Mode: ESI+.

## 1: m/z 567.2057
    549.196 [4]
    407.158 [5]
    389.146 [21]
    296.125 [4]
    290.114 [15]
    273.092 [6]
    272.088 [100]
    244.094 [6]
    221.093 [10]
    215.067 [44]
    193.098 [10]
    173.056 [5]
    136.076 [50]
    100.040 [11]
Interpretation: Small ions: 136.076 C8H10NO+, 100.040 C4H6NO2+. Possible markers: 136.076 (tyrosine immonium). RT = 62 s

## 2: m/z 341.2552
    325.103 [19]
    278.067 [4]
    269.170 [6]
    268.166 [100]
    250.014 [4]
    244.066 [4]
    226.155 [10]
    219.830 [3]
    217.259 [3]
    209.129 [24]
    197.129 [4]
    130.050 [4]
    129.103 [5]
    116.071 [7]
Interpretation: Small ions: 116.071 C5H10NO2+. Ranked ion formulas (unconfirmed): C17H33N4O3+ 0.32. RT = 71 s

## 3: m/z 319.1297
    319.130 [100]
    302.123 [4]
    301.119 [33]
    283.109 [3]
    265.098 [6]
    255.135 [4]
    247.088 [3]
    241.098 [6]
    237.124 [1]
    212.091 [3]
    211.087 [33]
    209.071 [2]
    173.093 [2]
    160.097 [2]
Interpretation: Tentative composition C16H19N2O5+. RT = 91 s.
Fragment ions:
- 160.097 C7H14NO3+ (loss of C9H5NO2)
- 173.093 C7H13N2O3+ (loss of C9H6O2)
- 209.071 C13H9N2O+ (loss of C3H10O4)
- 211.087 C13H11N2O+ (loss of C3H8O4)
- 241.098 C14H13N2O2+ (loss of C2H6O3)
- 247.088 C16H11N2O+ (loss of H8O4)
- 265.098 C16H13N2O2+ (loss of 3 H2O)
- 283.109 C16H15N2O3+ (loss of 2 H2O)
- 301.119 C16H17N2O4+ (loss of H2O)
- 319.130 precursor

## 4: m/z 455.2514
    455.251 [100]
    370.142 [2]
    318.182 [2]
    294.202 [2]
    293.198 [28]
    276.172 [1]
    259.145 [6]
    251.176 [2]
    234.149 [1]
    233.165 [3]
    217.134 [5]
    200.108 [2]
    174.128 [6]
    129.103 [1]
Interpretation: Precursor loses C6H10O5 to 293.198. Small ions: 174.128 C12H16N+. RT = 97 s

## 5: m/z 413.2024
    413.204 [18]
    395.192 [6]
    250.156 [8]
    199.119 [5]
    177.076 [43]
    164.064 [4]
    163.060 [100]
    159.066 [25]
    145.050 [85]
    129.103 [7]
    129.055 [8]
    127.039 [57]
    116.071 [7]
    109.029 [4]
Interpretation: Ion C17H33O11+, likely [M+H]+ of C17H32O11; structure open. RT = 102 s.
Fragment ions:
- 109.029 C6H5O2+
- 127.039 C6H7O3+
- 129.055 C6H9O3+
- 145.050 C6H9O4+
- 159.066 C7H11O4+
- 163.060 C6H11O5+
- 177.076 C7H13O5+
- 395.192 C17H31O10+ (loss of H2O)
- 413.204 precursor
Possible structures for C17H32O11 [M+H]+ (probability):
- 0.07 COCC1OC(OC)C(OC)C(OC)C1OC1OC(CO)C(OC)C(O)C1O
- 0.06 CCCCCOC1OC(CO)C(OC2OC(CO)C(O)C(O)C2O)C(O)C1O
- 0.87 none of these

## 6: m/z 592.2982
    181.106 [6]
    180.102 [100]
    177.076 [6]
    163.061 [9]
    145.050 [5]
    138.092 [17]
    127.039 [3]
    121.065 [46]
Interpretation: Small ions: 138.092 C8H12NO+, 121.065 C8H9O+. RT = 102 s

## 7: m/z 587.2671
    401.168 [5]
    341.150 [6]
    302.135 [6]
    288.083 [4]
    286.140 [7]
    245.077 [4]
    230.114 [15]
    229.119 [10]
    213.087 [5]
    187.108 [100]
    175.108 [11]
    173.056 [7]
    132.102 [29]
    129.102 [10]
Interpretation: Small ions: 132.102 C6H14NO2+, 129.102 C6H13N2O+. RT = 105 s

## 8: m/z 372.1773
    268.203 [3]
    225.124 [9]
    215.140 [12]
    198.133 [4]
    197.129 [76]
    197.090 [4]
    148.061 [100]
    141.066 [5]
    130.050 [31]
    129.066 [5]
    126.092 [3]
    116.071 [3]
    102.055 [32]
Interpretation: Ion C16H26N3O7+, likely [M+H]+ of C16H25N3O7; structure open. RT = 109 s.
Fragment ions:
- 102.055 C4H8NO2+
- 129.066 C5H9N2O2+
- 130.050 C5H8NO3+
- 141.066 C6H9N2O2+
- 148.061 C5H10NO4+
- 197.129 C10H17N2O2+ (loss of C6H9NO5)
- 215.140 C10H19N2O3+ (loss of C6H7NO4)
- 225.124 C11H17N2O3+ (loss of C5H9NO4)
Possible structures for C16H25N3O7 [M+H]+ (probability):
- 0.11 CC(C)CC(NC(=O)C1CCC(=O)N1)C(=O)NC(CCC(=O)O)C(=O)O (in silico)
- 0.03 CCC(C)C(NC(=O)C1CCC(=O)N1)C(=O)NC(CCC(=O)O)C(=O)O (in silico)
- 0.86 none of these

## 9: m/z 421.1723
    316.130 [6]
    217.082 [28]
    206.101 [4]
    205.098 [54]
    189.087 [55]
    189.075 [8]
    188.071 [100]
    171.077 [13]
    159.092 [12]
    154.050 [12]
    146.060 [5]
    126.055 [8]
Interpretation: Ion C19H25N4O7+, likely [M+H]+ of C19H24N4O7; structure open. RT = 117 s.
Fragment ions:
- 126.055 C6H8NO2+
- 146.060 C9H8NO+
- 154.050 C7H8NO3+
- 159.092 C10H11N2+
- 171.077 C7H11N2O3+
- 188.071 C11H10NO2+
- 189.087 C7H13N2O4+
- 205.098 C11H13N2O2+
- 217.082 C8H13N2O5+
- 316.130 C16H18N3O4+ (loss of C3H7NO3)
Possible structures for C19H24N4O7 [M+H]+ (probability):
- 0.14 NC(CO)C(=O)NC(CCC(=O)O)C(=O)NC(Cc1c[nH]c2ccccc12)C(=O)O
- 0.04 CC(O)C(N)C(=O)NC(CC(=O)O)C(=O)NC(Cc1c[nH]c2ccccc12)C(=O)O
- 0.03 CC(O)C(NC(=O)C(N)CC(=O)O)C(=O)NC(Cc1c[nH]c2ccccc12)C(=O)O
- 0.79 none of these

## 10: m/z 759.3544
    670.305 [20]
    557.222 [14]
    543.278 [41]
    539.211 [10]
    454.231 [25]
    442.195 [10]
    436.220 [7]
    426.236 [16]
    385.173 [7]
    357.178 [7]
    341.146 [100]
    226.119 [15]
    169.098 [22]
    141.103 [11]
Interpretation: Tentative composition C36H51N6O12+. This ion alone may not settle the call. RT = 120 s.
Fragment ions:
- 141.103 C7H13N2O+
- 169.098 C8H13N2O2+
- 226.119 C10H16N3O3+
- 341.146 C14H21N4O6+
- 385.173 C16H25N4O7+
- 454.231 C20H32N5O7+
- 670.305 C33H44N5O10+ (loss of C3H7NO2)

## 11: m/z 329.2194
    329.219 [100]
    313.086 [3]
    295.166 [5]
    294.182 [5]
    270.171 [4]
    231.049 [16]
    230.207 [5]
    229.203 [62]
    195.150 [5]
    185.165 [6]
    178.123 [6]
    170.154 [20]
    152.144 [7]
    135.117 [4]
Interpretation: Ranked ion formulas (unconfirmed): C15H29N4O4+ 0.70. If right, neutral C15H28N4O4, [M+H]+. If C15H29N4O4+: assigned ions: 294.182 C15H24N3O3+, 270.171 C14H24NO4+, 229.203 C11H25N4O+, 195.150 C11H19N2O+, 185.165 C10H21N2O+, 178.123 C11H16NO+, 170.154 C10H20NO+, 152.144 C10H18N+, 135.117 C10H15+. RT = 121 s

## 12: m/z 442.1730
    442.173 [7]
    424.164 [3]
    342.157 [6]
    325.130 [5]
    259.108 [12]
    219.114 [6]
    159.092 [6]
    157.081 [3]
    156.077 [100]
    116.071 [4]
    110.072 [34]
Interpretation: Tentative composition C21H24N5O6+. RT = 124 s.
Fragment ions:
- 110.072 C5H8N3+
- 116.071 C5H10NO2+
- 156.077 C6H10N3O2+
- 159.092 C10H11N2+
- 219.114 C12H15N2O2+
- 259.108 C14H15N2O3+ (loss of C7H9N3O3)
- 325.130 C17H17N4O3+ (loss of C4H7NO3)
- 342.157 C17H20N5O3+ (loss of C4H4O3)
- 442.173 precursor

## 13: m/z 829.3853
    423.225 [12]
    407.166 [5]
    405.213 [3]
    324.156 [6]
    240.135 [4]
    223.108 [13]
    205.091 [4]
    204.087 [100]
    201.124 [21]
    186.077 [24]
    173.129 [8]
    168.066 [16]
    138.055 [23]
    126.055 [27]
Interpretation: Small ions: 168.066 C8H10NO3+, 138.055 C7H8NO2+, 126.055 C6H8NO2+. RT = 128 s

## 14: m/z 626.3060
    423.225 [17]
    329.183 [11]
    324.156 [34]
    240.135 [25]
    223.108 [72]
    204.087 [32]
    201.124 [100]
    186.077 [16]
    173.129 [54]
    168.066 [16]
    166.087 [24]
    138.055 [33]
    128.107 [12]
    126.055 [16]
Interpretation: Precursor loses C8H13NO5 to 423.225. Small ions: 168.066 C8H10NO3+, 138.055 C7H8NO2+, 128.107 C7H14NO+, 126.055 C6H8NO2+. RT = 129 s

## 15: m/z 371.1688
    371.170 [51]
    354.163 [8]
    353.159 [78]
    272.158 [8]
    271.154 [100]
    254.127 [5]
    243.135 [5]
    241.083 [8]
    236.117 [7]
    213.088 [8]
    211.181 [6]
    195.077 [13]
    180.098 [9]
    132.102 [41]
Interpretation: Ion C17H24N4NaO4+, likely [M+Na]+ of C17H24N4O4; structure open. This ion alone may not settle the call. RT = 135 s.
Fragment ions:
- 132.102 C6H14NO2+
- 180.098 C5H14N3O4+ (loss of C12H10NNa)
- 195.077 C9H11N2O3+ (loss of C8H13N2NaO)
- 236.117 C13H15N3Na+ (loss of C4H9NO4)
- 241.083 C13H14NaO3+ (loss of C4H10N4O)
- 254.127 C13H17N3NaO+ (loss of C4H7NO3)
- 271.154 C13H20N4NaO+ (loss of C4H4O3)
- 353.159 C17H22N4NaO3+ (loss of H2O)
- 371.170 precursor

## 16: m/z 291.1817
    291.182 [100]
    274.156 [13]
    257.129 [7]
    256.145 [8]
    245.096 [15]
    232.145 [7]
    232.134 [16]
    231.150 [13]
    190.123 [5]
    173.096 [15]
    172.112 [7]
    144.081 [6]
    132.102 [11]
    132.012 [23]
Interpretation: Ion C15H23N4O2+, likely [M+H]+ of C15H22N4O2; structure open. RT = 135 s.
Fragment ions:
- 132.102 C6H14NO2+ (loss of C9H9N3)
- 144.081 C10H10N+ (loss of C5H13N3O2)
- 172.112 C12H14N+ (loss of C3H9N3O2)
- 173.096 C12H13O+ (loss of C3H10N4O)
- 190.123 C12H16NO+ (loss of C3H7N3O)
- 231.150 C14H19N2O+ (loss of CH4N2O)
- 232.134 C14H18NO2+ (loss of CH5N3)
- 232.145 C13H18N3O+ (loss of C2H5NO)
- 256.145 C15H18N3O+ (loss of H2O + NH3)
- 274.156 C15H20N3O2+ (loss of NH3)
- 291.182 precursor

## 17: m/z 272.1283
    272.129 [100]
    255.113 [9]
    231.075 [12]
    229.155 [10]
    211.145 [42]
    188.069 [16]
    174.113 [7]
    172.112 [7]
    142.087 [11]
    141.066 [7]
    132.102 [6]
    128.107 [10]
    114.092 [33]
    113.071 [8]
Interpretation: Tentative composition C16H18NO3+. RT = 136 s

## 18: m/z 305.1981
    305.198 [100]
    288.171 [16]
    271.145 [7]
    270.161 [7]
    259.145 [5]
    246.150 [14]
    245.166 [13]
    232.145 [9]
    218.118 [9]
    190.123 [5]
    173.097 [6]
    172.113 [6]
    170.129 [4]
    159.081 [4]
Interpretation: Precursor loses NH3 to 288.171, H2O + NH3 to 270.161. Ranked ion formulas (unconfirmed): C16H25N4O2+ 0.86; C15H30ClN2O2+ 0.08. If right, neutral C16H24N4O2, [M+H]+. If C16H25N4O2+: main product ions: 288.171 C16H22N3O2+, 270.161 C16H20N3O+, 259.145 C15H19N2O2+, 246.150 C15H20NO2+, 245.166 C15H21N2O+, 232.145 C13H18N3O+, 218.118 C13H16NO2+, 190.123 C12H16NO+, 173.097 C12H13O+, 172.113 C12H14N+, 170.129 C8H16N3O+, 159.081 C11H11O+. RT = 155 s

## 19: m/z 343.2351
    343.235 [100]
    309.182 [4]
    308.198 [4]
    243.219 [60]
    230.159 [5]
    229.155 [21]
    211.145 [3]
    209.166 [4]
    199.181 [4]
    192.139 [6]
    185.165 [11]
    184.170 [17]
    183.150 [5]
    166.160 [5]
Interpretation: Ranked ion formulas (unconfirmed): C16H31N4O4+ 0.79. If right, neutral C16H30N4O4, [M+H]+. If C16H31N4O4+: main product ions: 308.198 C16H26N3O3+, 243.219 C12H27N4O+, 229.155 C11H21N2O3+, 211.145 C11H19N2O2+, 209.166 C12H21N2O+, 199.181 C11H23N2O+, 192.139 C12H18NO+, 185.165 C10H21N2O+, 184.170 C11H22NO+, 183.150 C10H19N2O+, 166.160 C11H20N+. RT = 159 s

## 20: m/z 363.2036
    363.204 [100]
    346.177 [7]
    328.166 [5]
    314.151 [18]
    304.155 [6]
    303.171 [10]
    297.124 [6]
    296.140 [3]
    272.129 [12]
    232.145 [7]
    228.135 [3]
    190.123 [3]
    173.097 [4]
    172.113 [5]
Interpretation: Precursor loses NH3 to 346.177, H2O + NH3 to 328.166. Small ions: 172.113 C12H14N+. Ranked ion formulas (unconfirmed): C18H27N4O4+ 0.50. RT = 171 s

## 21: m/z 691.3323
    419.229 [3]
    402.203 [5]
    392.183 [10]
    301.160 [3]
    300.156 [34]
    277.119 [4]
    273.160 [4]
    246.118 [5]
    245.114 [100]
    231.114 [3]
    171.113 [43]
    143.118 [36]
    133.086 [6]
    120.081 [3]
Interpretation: Small ions: 143.118 C7H15N2O+, 133.086 C6H13O3+. RT = 183 s

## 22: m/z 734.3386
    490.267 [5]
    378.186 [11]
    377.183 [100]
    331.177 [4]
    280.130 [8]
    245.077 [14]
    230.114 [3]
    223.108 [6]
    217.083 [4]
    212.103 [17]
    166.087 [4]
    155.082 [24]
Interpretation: Tentative composition C38H48N5O10+. This ion alone may not settle the call. RT = 190 s.
Fragment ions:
- 155.082 C7H11N2O2+
- 166.087 C9H12NO2+
- 212.103 C9H14N3O3+
- 223.108 C11H15N2O3+
- 245.077 C9H13N2O6+
- 280.130 C13H18N3O4+
- 377.183 C18H25N4O5+

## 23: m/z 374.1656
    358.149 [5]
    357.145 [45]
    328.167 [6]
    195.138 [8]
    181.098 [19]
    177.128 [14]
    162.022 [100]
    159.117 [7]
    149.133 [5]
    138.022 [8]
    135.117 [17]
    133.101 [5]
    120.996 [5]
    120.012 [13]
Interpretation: Small ions: 159.117 C12H15+, 135.117 C10H15+. RT = 225 s

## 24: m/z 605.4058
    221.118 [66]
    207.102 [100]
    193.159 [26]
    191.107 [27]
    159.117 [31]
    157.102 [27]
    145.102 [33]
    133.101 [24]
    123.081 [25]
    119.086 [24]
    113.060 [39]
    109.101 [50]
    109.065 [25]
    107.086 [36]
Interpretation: Tentative composition C35H57O8+. RT = 304 s.
Fragment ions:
- 107.086 C8H11+
- 109.065 C7H9O+
- 109.101 C8H13+
- 113.060 C6H9O2+
- 119.086 C9H11+
- 123.081 C8H11O+
- 133.101 C10H13+
- 145.102 C11H13+
- 157.102 C12H13+
- 159.117 C12H15+
- 191.107 C12H15O2+
- 193.159 C13H21O+
- 207.102 C12H15O3+
- 221.118 C13H17O3+

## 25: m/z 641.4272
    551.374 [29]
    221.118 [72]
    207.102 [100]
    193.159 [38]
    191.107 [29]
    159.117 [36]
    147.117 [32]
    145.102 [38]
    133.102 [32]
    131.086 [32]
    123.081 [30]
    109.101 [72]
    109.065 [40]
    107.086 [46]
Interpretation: Small ions: 159.117 C12H15+, 147.117 C11H15+, 145.102 C11H13+, 133.102 C10H13+, 131.086 C10H11+, 123.081 C8H11O+, 109.101 C8H13+, 109.065 C7H9O+, 107.086 C8H11+. Ranked ion formulas (unconfirmed): C35H61O10+ 0.48. RT = 306 s

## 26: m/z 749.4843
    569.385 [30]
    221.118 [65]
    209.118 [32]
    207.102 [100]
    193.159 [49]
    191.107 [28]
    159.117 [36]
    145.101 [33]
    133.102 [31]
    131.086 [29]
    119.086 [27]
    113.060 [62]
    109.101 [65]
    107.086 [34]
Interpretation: Ranked ion formulas (unconfirmed): C42H69O11+ 0.67. If right, neutral C42H68O11, [M+H]+. If C42H69O11+: fragments: 569.385 C35H53O6+, 221.118 C13H17O3+, 209.118 C12H17O3+, 207.102 C12H15O3+, 193.159 C13H21O+, 191.107 C12H15O2+, 159.117 C12H15+, 145.101 C11H13+, 133.102 C10H13+, 131.086 C10H11+, 119.086 C9H11+, 113.060 C6H9O2+, 109.101 C8H13+, 107.086 C8H11+. RT = 310 s

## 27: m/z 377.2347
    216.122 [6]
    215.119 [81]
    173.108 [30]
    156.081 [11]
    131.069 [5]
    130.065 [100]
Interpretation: Tentative composition C23H29N4O+. RT = 328 s.
Fragment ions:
- 130.065 C9H8N+
- 156.081 C11H10N+
- 173.108 C11H13N2+
- 215.119 C13H15N2O+ (loss of C10H14N2)

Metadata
Organism: Streptomyces sp.
Acquired on: Q Exactive
Study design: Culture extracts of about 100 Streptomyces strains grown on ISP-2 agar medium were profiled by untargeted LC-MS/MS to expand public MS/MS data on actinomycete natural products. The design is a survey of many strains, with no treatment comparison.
Sample metadata: method: C18 reversed phase, positive mode DDA, Q Exactive; medium: ISP-2 agar; time: 14 days; extract: methanol; material: culture extract
Study: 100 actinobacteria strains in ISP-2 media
Keywords: Streptomyces, Natural Products, Actinobacteria
